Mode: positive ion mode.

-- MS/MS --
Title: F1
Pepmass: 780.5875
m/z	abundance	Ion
82.9500	16
93.0363	17
146.9535	48
149.1089	20
171.0935	28
184.0501	100
185.0532	30
201.1445	18
219.1520	38
337.2567	28
361.2655	35
389.2982	73
392.2841	21
446.4386	20	C30H56NO+
599.5055	19	C39H67O4+
642.5812	24	C42H76NO3+
709.5035	16	C40H72NO7P+•
723.5154	34	C41H74NO7P+•
735.5335	27	C43H76O7P+ (loss of C2H7N)
736.5906	20
777.4553	22
777.5662	19
Best ion formula, uncertain: C45H83NO7P+. Confidence 0.58. tR 459 s.

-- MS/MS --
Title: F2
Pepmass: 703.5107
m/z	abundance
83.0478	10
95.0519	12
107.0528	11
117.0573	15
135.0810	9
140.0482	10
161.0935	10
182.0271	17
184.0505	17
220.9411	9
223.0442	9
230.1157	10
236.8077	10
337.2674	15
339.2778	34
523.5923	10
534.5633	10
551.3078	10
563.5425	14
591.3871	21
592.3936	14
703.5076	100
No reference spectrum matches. Formula: undetermined. Small ions: 135.0810 C9H11O+. tR 426 s.

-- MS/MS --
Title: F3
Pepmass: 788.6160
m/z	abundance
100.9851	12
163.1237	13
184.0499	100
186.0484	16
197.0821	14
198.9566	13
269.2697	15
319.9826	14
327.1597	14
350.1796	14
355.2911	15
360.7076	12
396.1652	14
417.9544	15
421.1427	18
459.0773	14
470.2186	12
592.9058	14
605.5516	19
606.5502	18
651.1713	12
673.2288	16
A weak lead: PA 41:2, C44H83O8P, [M+NH4]+. tR 290 s.

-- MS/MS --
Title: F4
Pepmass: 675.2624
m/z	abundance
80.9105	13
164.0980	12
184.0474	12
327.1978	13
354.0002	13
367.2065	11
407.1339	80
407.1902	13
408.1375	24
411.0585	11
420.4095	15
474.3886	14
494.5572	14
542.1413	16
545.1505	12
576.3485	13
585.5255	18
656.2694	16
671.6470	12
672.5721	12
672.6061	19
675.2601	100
Best ion formula, uncertain: C32H44NaO14+. tR 419 s.

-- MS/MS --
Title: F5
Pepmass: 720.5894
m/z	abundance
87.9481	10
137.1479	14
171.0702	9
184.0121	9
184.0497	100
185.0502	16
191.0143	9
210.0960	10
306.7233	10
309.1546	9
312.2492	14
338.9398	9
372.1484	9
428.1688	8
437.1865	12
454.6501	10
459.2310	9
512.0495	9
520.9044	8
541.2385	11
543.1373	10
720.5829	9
Best ion formula, uncertain: C40H83NO7P+. tR 334 s.

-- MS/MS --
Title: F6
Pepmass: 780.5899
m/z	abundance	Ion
86.0616	12
93.0328	10	C6H5O+
146.9555	25
184.0505	100
185.0528	19
233.1630	11
269.2083	10
315.2674	12	C22H35O+
337.2646	13
361.2650	29
362.2593	14
389.2986	28
390.3096	10
420.3200	10
466.5279	14
579.5283	12
614.5493	10	C40H72NO3+
640.5698	10
668.5187	11	C42H71NO3P+
709.5028	12	C40H72NO7P+•
723.5269	23	C42H76O7P+ (loss of C3H7N)
768.5969	11
Best ion formula, uncertain: C45H83NO7P+. Confidence 0.65. tR 454 s.

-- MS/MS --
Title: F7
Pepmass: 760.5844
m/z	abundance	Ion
99.0817	6
138.8811	7
141.9772	5
177.0479	6
184.0498	100
185.0525	9
186.0620	6
227.9581	5
236.0890	6
339.2779	10
343.1653	7	C17H28O5P+
346.2287	6
377.1448	7
413.2814	5
421.2569	7
425.1912	5
459.1368	5
488.2871	7
488.7705	5
575.5031	5	C37H67O4+
577.5180	6	C37H69O4+
760.5936	10	precursor
Best ion formula, uncertain: C42H83NO8P+. Confidence 0.84. tR 345 s.

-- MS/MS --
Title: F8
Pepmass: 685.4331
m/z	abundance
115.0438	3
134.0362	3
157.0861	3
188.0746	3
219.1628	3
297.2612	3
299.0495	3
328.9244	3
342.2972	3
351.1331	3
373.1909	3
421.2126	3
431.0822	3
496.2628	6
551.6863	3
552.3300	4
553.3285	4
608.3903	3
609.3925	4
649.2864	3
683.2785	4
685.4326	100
Best ion formula, uncertain: C42H63NaO4P+. Another ion of the same compound would help confirm this. tR 425 s.

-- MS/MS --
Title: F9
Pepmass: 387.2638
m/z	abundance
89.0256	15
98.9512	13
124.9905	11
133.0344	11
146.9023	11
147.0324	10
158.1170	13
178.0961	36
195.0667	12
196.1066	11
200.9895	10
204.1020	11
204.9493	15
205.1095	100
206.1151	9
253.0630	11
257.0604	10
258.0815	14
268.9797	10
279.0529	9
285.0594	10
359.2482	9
Likely formula C23H34N2O3 ([M+H]+, ion C23H35N2O3+). Much of the strong signal is not assigned to this ion. tR 218 s.

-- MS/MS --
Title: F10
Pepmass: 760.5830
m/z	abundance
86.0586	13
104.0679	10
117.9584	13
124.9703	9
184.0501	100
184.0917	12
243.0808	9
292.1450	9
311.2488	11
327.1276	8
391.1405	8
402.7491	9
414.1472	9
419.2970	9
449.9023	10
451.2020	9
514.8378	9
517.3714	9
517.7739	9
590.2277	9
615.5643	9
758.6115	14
Best ion formula, uncertain: C42H83NO8P+. Confidence 0.71. tR 334 s.

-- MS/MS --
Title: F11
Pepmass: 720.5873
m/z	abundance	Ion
124.9737	12
180.8379	9
184.0503	100
184.1334	8	C10H18NO2+
185.0515	8
368.8748	8
374.8321	8
395.0422	7
424.4251	8
437.2620	7
441.4706	24
446.7451	8
448.2296	8
479.3540	8
486.9353	9
518.8552	9
580.1238	7
620.0350	8
624.6476	8
638.5963	8
656.8143	10
666.7095	9
Best ion formula, uncertain: C40H83NO7P+. Confidence 0.67. tR 478 s.

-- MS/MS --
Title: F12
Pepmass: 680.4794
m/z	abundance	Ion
133.0367	5
135.0511	5
365.0898	5
439.1945	13
440.2004	7	C25H31NO4P+
495.2589	79
496.2669	31
497.2735	7
498.2691	6
551.3246	100	C34H48O4P+
552.3268	38
553.3362	13
607.3882	86	C38H56O4P+ (loss of C4H11N)
607.4875	9
608.3922	53
609.3924	15
663.3577	5
663.4493	52	C42H64O4P+ (loss of NH3)
664.4580	33	C42H65O4P+•
677.4141	5
677.4501	7
678.4366	5
Best ion formula, uncertain: C42H67NO4P+. Confidence 0.86. tR 429 s.

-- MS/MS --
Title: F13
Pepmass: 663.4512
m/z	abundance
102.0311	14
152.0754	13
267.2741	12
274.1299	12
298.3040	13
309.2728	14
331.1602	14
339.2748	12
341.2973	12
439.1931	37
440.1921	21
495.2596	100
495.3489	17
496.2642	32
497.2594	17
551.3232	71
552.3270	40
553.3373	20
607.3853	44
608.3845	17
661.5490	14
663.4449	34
Ion formula C42H64O4P+; adduct and structure open. Much of the strong signal is not assigned to this ion. tR 430 s.

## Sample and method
Species: Homo sapiens
Mass spectrometer: maXis
Material: mouth rinse
Method: C18 reversed-phase, positive ESI, maXis qTOF
Study: Cross Sectional CF Sputum Samples
Accession: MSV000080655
